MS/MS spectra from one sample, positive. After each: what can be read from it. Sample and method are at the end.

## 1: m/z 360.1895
[70.0290; 63 [C3H4NO+] / 70.0654; 999 [C4H8N+] / 72.0811; 205 [C4H10N+] / 74.0602; 66 [C3H8NO+] / 84.0445; 66 [C4H6NO+] / 84.0808; 388 [C5H10N+] / 86.0965; 551 [C5H12N+] / 104.0528; 66 / 110.0712; 94 [C5H8N3+] / 116.0705; 376 [C5H10NO2+] / 120.0807; 244 [C8H10N+] / 129.1022; 108 [C6H13N2O+] / 130.0864; 93 / 156.0786; 61 / 159.0918; 89 [C10H11N2+] / 166.0861; 73 [C9H12NO2+] / 188.0705; 88 [C11H10NO2+] / 200.1392; 83 [C9H18N3O2+] / 201.1227; 70 [C9H17N2O3+] / 217.1333; 282 [C13H17N2O+] / 229.1543; 80 [C11H21N2O3+] / 245.1281; 142 [C14H17N2O2+]]
Annotation?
Ion C19H26N3O4+, likely [M+H]+ of C19H25N3O4; structure open. Retention 2.1 min.
Possible structures for C19H25N3O4 [M+H]+ (probability): Pro-Phe-Pro, O=C(NC(Cc1ccccc1)C(=O)N1CCCC1C(=O)O)C1CCCN1: 49%; Phe-Pro-Pro, NC(Cc1ccccc1)C(=O)N1CCCC1C(=O)N1CCCC1C(=O)O: 6%; not listed: 45%

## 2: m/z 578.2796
[70.0654; 442 [C4H8N+] / 72.0810; 210 [C4H10N+] / 74.0603; 72 [C3H8NO+] / 84.0445; 153 [C4H6NO+] / 84.0808; 292 [C5H10N+] / 86.0965; 380 [C5H12N+] / 110.0714; 143 [C5H8N3+] / 116.0705; 230 [C5H10NO2+] / 120.0804; 87 [C8H10N+] / 129.1022; 125 [C6H13N2O+] / 136.0754; 96 [C8H10NO+] / 138.0524; 100 [C5H9NNaO2+] / 235.1053; 67 [C10H16N2NaO3+] / 237.1208; 90 / 267.0944; 76 / 294.1419; 83 / 301.0720; 999 / 334.1740; 99 / 338.1680; 124 / 437.1986; 71 [C18H30N4NaO7+] / 481.2279; 150 / 578.2793; 734 [precursor]]
Which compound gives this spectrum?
Ion C25H41N5NaO9+, likely [M+Na]+ of C25H41N5O9; structure open. This scan alone may not settle the call. Retention 2.1 min.

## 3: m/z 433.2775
[70.0654; 440 [C4H8N+] / 72.0810; 202 [C4H10N+] / 74.0602; 64 [C3H8NO+] / 84.0445; 103 [C4H6NO+] / 84.0809; 338 [C5H10N+] / 86.0965; 482 [C5H12N+] / 88.0391; 99 [C3H6NO2+] / 89.0597; 541 [C4H9O2+] / 90.0630; 48 / 102.0550; 66 [C4H8NO2+] / 110.0713; 112 [C5H8N3+] / 116.0705; 272 [C5H10NO2+] / 120.0809; 98 [C8H10N+] / 128.0705; 50 [C6H10NO2+] / 129.1021; 103 [C6H13N2O+] / 130.0860; 74 / 133.0858; 296 [C6H13O3+] / 141.1021; 65 [C7H13N2O+] / 177.1124; 55 / 201.1235; 55 [C9H17N2O3+] / 210.0913; 63 [C14H12NO+] / 433.2771; 999 [precursor]]
Which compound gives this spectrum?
Tentative composition C18H37N6O6+. This ion alone may not settle the call. Retention 2.1 min.

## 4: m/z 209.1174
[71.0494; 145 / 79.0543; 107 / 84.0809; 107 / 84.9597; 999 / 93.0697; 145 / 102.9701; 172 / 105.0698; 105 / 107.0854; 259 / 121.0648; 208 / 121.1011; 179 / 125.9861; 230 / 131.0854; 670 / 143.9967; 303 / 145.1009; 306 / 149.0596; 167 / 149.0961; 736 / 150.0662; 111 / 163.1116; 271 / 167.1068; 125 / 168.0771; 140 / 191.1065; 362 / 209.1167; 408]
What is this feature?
Precursor loses H2O to 191.1065, CH2O2 to 163.1116, C2H4O2 to 149.0961, CH2O2 + H2O to 145.1009. Low-mass fragments fit 145.1009 C11H13+, 131.0854 C10H11+, 121.1011 C9H13+, 107.0854 C8H11+, 105.0698 C8H9+, 93.0697 C7H9+, 84.0809 C5H10N+, 79.0543 C6H7+. No formula scored well. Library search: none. Retention 2.1 min.

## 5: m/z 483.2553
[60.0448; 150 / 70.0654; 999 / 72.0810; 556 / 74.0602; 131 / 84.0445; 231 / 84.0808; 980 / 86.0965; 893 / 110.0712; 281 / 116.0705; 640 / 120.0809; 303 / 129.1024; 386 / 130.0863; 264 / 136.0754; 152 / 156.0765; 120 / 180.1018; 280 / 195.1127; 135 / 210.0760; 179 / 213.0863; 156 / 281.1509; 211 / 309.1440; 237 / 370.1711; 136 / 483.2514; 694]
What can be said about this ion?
Low-mass fragments fit 120.0809 C8H10N+, 116.0705 C5H10NO2+, 86.0965 C5H12N+, 84.0808 C5H10N+, 84.0445 C4H6NO+, 74.0602 C3H8NO+, 72.0810 C4H10N+, 70.0654 C4H8N+, 60.0448 C2H6NO+. No formula scored well. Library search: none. Retention 2.1 min.

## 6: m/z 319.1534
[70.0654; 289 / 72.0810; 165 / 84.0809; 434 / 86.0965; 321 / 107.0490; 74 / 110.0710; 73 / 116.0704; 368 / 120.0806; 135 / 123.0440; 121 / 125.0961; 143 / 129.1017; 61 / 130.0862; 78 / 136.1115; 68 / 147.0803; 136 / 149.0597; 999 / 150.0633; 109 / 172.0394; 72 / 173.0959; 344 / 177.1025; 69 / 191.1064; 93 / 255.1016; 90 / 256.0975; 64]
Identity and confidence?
Precursor loses C6H10O4 to 173.0959. Low-mass fragments fit 136.1115 C9H14N+, 120.0806 C8H10N+, 116.0704 C5H10NO2+, 86.0965 C5H12N+, 84.0809 C5H10N+, 72.0810 C4H10N+, 70.0654 C4H8N+. No formula scored well. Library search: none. Retention 2.1 min.

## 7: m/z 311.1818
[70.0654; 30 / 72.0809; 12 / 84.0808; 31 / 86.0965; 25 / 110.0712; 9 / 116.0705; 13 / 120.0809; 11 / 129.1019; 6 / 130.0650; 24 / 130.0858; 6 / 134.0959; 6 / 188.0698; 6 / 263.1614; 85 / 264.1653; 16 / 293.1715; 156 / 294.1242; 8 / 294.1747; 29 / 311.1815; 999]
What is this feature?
Precursor loses H2O to 293.1715. Low-mass fragments fit 116.0705 C5H10NO2+, 86.0965 C5H12N+, 84.0808 C5H10N+, 72.0809 C4H10N+, 70.0654 C4H8N+. Ranked ion formulas (unconfirmed): C12H27N2O7+, score 0.16. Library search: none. Retention 2.1 min.

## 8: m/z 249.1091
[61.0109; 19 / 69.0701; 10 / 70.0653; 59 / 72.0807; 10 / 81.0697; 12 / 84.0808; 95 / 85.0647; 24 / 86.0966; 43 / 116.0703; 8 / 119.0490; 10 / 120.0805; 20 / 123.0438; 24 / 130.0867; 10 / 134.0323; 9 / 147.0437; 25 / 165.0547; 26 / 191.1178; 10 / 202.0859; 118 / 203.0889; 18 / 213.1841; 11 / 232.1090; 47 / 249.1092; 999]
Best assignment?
Low-mass fragments fit 120.0805 C8H10N+, 116.0703 C5H10NO2+, 86.0966 C5H12N+, 84.0808 C5H10N+, 81.0697 C6H9+, 72.0807 C4H10N+, 70.0653 C4H8N+, 69.0701 C5H9+. No formula scored well. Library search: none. Retention 2.2 min.

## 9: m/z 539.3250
[70.0654; 999 [C4H8N+] / 72.0810; 469 [C4H10N+] / 74.0602; 160 [C3H8NO+] / 84.0443; 210 [C4H6NO+] / 84.0809; 638 [C5H10N+] / 86.0965; 669 [C5H12N+] / 98.0962; 166 [C6H12N+] / 110.0715; 194 [C5H8N3+] / 112.1119; 539 [C7H14N+] / 116.0705; 480 [C5H10NO2+] / 129.1020; 160 [C6H13N2O+] / 129.1384; 678 [C7H17N2+] / 136.0755; 169 [C8H10NO+] / 147.0440; 668 [C9H7O2+] / 155.1175; 148 [C8H15N2O+] / 191.0698; 746 [C11H11O3+] / 204.1016; 178 [C12H14NO2+] / 248.1279; 476 [C14H18NO3+] / 311.1832; 202 / 319.2017; 233 [C18H27N2O3+] / 375.2386; 152 [C20H31N4O3+] / 539.3233; 877 [precursor]]
Identity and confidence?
Ion C30H43N4O5+, likely [M+H]+ of C30H42N4O5; structure open. This scan alone may not settle the call. Retention 2.2 min.

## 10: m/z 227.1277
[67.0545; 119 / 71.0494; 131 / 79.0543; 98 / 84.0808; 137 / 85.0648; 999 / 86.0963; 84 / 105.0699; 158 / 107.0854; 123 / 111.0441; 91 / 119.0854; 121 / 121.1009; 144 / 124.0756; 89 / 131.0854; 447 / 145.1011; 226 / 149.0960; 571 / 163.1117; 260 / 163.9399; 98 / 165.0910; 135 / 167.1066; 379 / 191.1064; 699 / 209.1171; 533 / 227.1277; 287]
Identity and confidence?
Precursor loses H2O to 209.1171, 2 H2O to 191.1064, C2H4O2 to 167.1066, CH2O2 + H2O to 163.1117. Low-mass fragments fit 121.1009 C9H13+, 119.0854 C9H11+, 107.0854 C8H11+, 105.0699 C8H9+, 86.0963 C5H12N+, 84.0808 C5H10N+, 79.0543 C6H7+, 67.0545 C5H7+. No formula scored well. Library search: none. Retention 2.2 min.

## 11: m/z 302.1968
[55.0547; 115 [C4H7+] / 70.0654; 358 [C4H8N+] / 72.0810; 139 [C4H10N+] / 84.0809; 551 [C5H10N+] / 86.0964; 999 [C5H12N+] / 100.0756; 134 [C5H10NO+] / 101.0596; 182 [C5H9O2+] / 112.0756; 409 [C6H10NO+] / 116.0703; 298 [C5H10NO2+] / 120.0810; 140 [C8H10N+] / 140.0705; 418 [C7H10NO2+] / 142.0861; 140 [C7H12NO2+] / 142.1222; 182 [C8H16NO+] / 143.1174; 231 / 144.1019; 195 [C7H14NO2+] / 161.0593; 130 [C10H9O2+] / 162.0548; 513 [C9H8NO2+] / 180.1015; 184 / 184.1329; 120 [C10H18NO2+] / 266.1747; 273 [C15H24NO3+ (loss of 2 H2O)] / 283.1066; 153 / 302.1950; 865 [precursor]]
Which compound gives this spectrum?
Ion C15H28NO5+, likely [M+H]+ of C15H27NO5; structure open. This scan alone may not settle the call. Retention 2.2 min.

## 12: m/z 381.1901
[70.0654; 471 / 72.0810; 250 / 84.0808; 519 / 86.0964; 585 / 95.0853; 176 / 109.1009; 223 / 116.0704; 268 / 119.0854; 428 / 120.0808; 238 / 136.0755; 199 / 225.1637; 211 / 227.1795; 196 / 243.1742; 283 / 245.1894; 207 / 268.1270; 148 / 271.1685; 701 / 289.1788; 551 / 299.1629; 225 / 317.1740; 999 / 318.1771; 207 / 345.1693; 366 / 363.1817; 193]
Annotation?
Precursor loses H2O to 363.1817, 2 H2O to 345.1693, CH2O2 + H2O to 317.1740. Low-mass fragments fit 120.0808 C8H10N+, 119.0854 C9H11+, 116.0704 C5H10NO2+, 109.1009 C8H13+, 95.0853 C7H11+, 86.0964 C5H12N+, 84.0808 C5H10N+, 72.0810 C4H10N+, 70.0654 C4H8N+. Ranked ion formulas (unconfirmed): C21H25N4O3+, score 0.21. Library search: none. Retention 2.2 min.

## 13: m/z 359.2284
[70.0654; 860 [C4H8N+] / 72.0810; 161 [C4H10N+] / 84.0808; 285 [C5H10N+] / 86.0964; 999 [C5H12N+] / 110.0712; 57 [C5H8N3+] / 116.0705; 362 [C5H10NO2+] / 120.0804; 197 [C8H10N+] / 129.1020; 74 [C6H13N2O+] / 130.0860; 92 / 132.1019; 84 [C6H14NO2+] / 141.1022; 95 [C7H13N2O+] / 155.1179; 178 [C8H15N2O+] / 183.1128; 153 [C9H15N2O2+] / 200.1390; 723 [C9H18N3O2+] / 201.1231; 146 [C9H17N2O3+] / 201.1422; 63 / 213.1231; 234 [C10H17N2O3+] / 215.1384; 64 [C10H19N2O3+] / 217.1335; 285 [C13H17N2O+] / 228.1341; 157 [C10H18N3O3+] / 229.1179; 53 [C10H17N2O4+] / 245.1293; 171 [C14H17N2O2+]]
What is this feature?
Tentatively Asn-Leu-Ile, CCC(C)C(NC(=O)C(CC(C)C)NC(=O)C(N)CC(N)=O)C(=O)O or a related isomer (C16H30N4O5, [M+H]+). Class: Polypeptides. Retention 2.2 min.

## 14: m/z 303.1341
[69.0701; 49 [C5H9+] / 70.0654; 130 [C4H8N+] / 72.0810; 63 [C4H10N+] / 75.0556; 100 [C2H7N2O+] / 84.0808; 178 [C5H10N+] / 86.0965; 999 [C5H12N+] / 87.0997; 66 / 116.0706; 84 [C5H10NO2+] / 120.0805; 51 [C8H10N+] / 132.1019; 169 [C6H14NO2+] / 140.0705; 86 [C7H10NO2+] / 141.0783; 68 / 142.0863; 185 [C7H12NO2+] / 143.1178; 898 / 144.1215; 95 / 162.0549; 785 [C9H8NO2+] / 163.0585; 75 / 171.1126; 243 [C8H15N2O2+] / 180.1015; 116 [C10H14NO2+] / 189.1233; 58 / 261.1231; 84 [C14H17N2O3+ (loss of C2H2O)] / 303.1327; 138 [precursor]]
What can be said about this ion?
Ion C16H19N2O4+, likely [M+H]+ of C16H18N2O4; structure open. Retention 2.2 min.

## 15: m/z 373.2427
[70.0654; 319 [C4H8N+] / 72.0810; 160 [C4H10N+] / 83.0605; 73 [C4H7N2+] / 84.0443; 116 [C4H6NO+] / 84.0808; 320 [C5H10N+] / 86.0964; 999 [C5H12N+] / 87.0997; 61 / 110.0711; 67 [C5H8N3+] / 116.0706; 242 [C5H10NO2+] / 120.0806; 94 [C8H10N+] / 129.1021; 79 [C6H13N2O+] / 130.0649; 75 [C9H8N+] / 130.0858; 81 / 132.1017; 331 [C6H14NO2+] / 196.1443; 240 [C10H18N3O+] / 197.1284; 209 [C10H17N2O2+] / 214.1548; 100 [C10H20N3O2+] / 215.1390; 71 [C10H19N2O3+] / 224.1389; 75 [C11H18N3O2+] / 242.1487; 131 [C11H20N3O3+] / 243.1324; 70 [C11H19N2O4+] / 355.2355; 115 [C17H31N4O4+ (loss of H2O)]]
Best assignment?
Tentatively Gln-Leu-Ile, CCC(C)C(NC(=O)C(CC(C)C)NC(=O)C(N)CCC(N)=O)C(=O)O or a related isomer (C17H32N4O5, [M+H]+). Retention 2.2 min.

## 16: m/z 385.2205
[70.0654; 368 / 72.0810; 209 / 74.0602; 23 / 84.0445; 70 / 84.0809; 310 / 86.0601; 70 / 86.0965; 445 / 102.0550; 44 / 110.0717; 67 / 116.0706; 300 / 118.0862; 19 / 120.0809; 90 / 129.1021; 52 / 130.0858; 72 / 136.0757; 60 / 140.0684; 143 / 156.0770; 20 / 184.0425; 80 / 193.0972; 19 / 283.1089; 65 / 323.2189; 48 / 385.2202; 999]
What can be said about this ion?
Low-mass fragments fit 120.0809 C8H10N+, 116.0706 C5H10NO2+, 102.0550 C4H8NO2+, 86.0965 C5H12N+, 86.0601 C4H8NO+, 84.0809 C5H10N+, 84.0445 C4H6NO+, 74.0602 C3H8NO+, 72.0810 C4H10N+, 70.0654 C4H8N+. No formula scored well. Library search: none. Retention 2.2 min.

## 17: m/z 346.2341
[70.0654; 314 [C4H8N+] / 72.0811; 186 [C4H10N+] / 74.0603; 184 [C3H8NO+] / 84.0445; 95 [C4H6NO+] / 84.0808; 364 [C5H10N+] / 86.0965; 999 [C5H12N+] / 87.0998; 71 / 101.0707; 90 [C4H9N2O+] / 110.0711; 87 [C5H8N3+] / 116.0705; 234 [C5H10NO2+] / 120.0808; 82 [C8H10N+] / 123.0439; 60 [C7H7O2+] / 129.1019; 64 [C6H13N2O+] / 130.0861; 60 / 132.1018; 104 [C6H14NO2+] / 140.0705; 60 [C7H10NO2+] / 142.1226; 125 [C8H16NO+] / 187.1440; 921 [C9H19N2O2+] / 188.1475; 76 / 206.0816; 101 / 215.1391; 330 [C10H19N2O3+] / 233.1493; 150 [C10H21N2O4+]]
Best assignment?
Tentatively Thr-Leu-Ile, CCC(C)C(NC(=O)C(CC(C)C)NC(=O)C(N)C(C)O)C(=O)O or a related isomer (C16H31N3O5, [M+H]+). Class: Polypeptides. Retention 2.3 min.
Possible structures for C16H31N3O5 [M+H]+ (probability): Thr-Ile-Ile, CCC(C)C(NC(=O)C(NC(=O)C(N)C(C)O)C(C)CC)C(=O)O: 18%; Thr-Leu-Ile, CCC(C)C(NC(=O)C(CC(C)C)NC(=O)C(N)C(C)O)C(=O)O: 5%; Thr-Ile-Leu, CCC(C)C(NC(=O)C(N)C(C)O)C(=O)NC(CC(C)C)C(=O)O: 4%; not listed: 73%

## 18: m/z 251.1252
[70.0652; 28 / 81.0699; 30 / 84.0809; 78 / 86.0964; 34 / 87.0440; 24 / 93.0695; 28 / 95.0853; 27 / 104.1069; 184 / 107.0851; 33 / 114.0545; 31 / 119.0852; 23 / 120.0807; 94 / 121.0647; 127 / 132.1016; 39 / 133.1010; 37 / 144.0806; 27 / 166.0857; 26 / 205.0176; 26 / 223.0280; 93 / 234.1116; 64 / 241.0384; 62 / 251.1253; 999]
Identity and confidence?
Low-mass fragments fit 144.0806 C10H10N+, 120.0807 C8H10N+, 114.0545 C5H8NO2+, 107.0851 C8H11+, 104.1069 C5H14NO+, 95.0853 C7H11+, 93.0695 C7H9+, 87.0440 C4H7O2+, 86.0964 C5H12N+, 84.0809 C5H10N+, 81.0699 C6H9+, 70.0652 C4H8N+. No formula scored well. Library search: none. Retention 2.3 min.

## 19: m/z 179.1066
[58.0656; 82 / 91.0542; 221 [C7H7+ (loss of C4H8O2)] / 105.0334; 36 / 105.0698; 43 [C8H9+ (loss of C3H6O2)] / 117.0698; 60 [C9H9+ (loss of C2H6O2)] / 119.0491; 197 [C8H7O+ (loss of C3H8O)] / 119.0854; 999 [C9H11+ (loss of C2H4O2)] / 120.0523; 21 / 120.0887; 107 / 133.1010; 268 [C10H13+ (loss of CH2O2)] / 134.1044; 32 / 137.0959; 119 [C9H13O+ (loss of C2H2O)] / 161.0960; 129 [C11H13O+ (loss of H2O)] / 179.1066; 177 [precursor]]
Best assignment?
Ion C11H15O2+, likely [M+H]+ of C11H14O2; structure open. Retention 2.3 min.

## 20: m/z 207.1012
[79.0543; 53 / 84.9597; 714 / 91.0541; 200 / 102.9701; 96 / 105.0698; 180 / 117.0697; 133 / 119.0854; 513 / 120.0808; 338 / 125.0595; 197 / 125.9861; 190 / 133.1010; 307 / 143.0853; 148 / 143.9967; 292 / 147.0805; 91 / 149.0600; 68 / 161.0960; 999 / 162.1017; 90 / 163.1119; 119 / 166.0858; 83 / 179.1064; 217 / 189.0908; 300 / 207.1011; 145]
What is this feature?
Precursor loses H2O to 189.0908, CO to 179.1064, CH2O2 to 161.0960, C2H2O3 to 133.1010. Low-mass fragments fit 143.0853 C11H11+, 133.1010 C10H13+, 119.0854 C9H11+, 117.0697 C9H9+, 105.0698 C8H9+, 91.0541 C7H7+, 79.0543 C6H7+. No formula scored well. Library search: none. Retention 2.3 min.

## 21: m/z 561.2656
[70.0654; 570 [C4H8N+] / 72.0810; 314 [C4H10N+] / 74.0602; 78 [C3H8NO+] / 84.0445; 146 [C4H6NO+] / 84.0809; 369 [C5H10N+] / 86.0965; 683 [C5H12N+] / 102.0548; 88 [C4H8NO2+] / 110.0713; 272 [C5H8N3+] / 116.0707; 289 [C5H10NO2+] / 120.0808; 132 [C8H10N+] / 129.1019; 132 [C6H13N2O+] / 130.0496; 32 / 130.0858; 59 / 136.0755; 98 [C8H10NO+] / 140.0688; 62 [C5H11NNaO2+] / 156.0765; 33 / 305.1234; 999 / 306.1265; 180 / 333.1190; 950 / 334.1205; 143 / 418.2083; 105 / 446.2036; 233]
Best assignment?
Tentative composition C24H38N6NaO8+. This ion alone may not settle the call. Retention 2.3 min.

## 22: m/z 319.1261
[69.0702; 12 [C5H9+] / 70.0654; 128 [C4H8N+] / 72.0810; 60 [C4H10N+] / 84.0443; 15 [C4H6NO+] / 84.0809; 180 [C5H10N+] / 86.0965; 110 [C5H12N+] / 110.0712; 14 / 116.0707; 69 [C5H10NO2+] / 120.0807; 41 [C8H10N+] / 129.1025; 13 [C6H13N2O+] / 130.0652; 12 [C9H8N+] / 130.0862; 34 / 159.0904; 11 / 188.0706; 37 [C11H10NO2+] / 231.1105; 284 [C11H16N2NaO2+ (loss of C3H4O3)] / 232.0937; 65 [C11H15NNaO3+ (loss of C3H5NO2)] / 232.1138; 29 / 273.1227; 26 / 273.1830; 11 / 277.1175; 26 / 301.1161; 27 [C14H18N2NaO4+ (loss of H2O)] / 319.1264; 999 [precursor]]
Identity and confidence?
Tentative composition C14H20N2NaO5+. Retention 2.3 min.

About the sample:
Species: Mus musculus
MS platform: Q Exactive
Preparation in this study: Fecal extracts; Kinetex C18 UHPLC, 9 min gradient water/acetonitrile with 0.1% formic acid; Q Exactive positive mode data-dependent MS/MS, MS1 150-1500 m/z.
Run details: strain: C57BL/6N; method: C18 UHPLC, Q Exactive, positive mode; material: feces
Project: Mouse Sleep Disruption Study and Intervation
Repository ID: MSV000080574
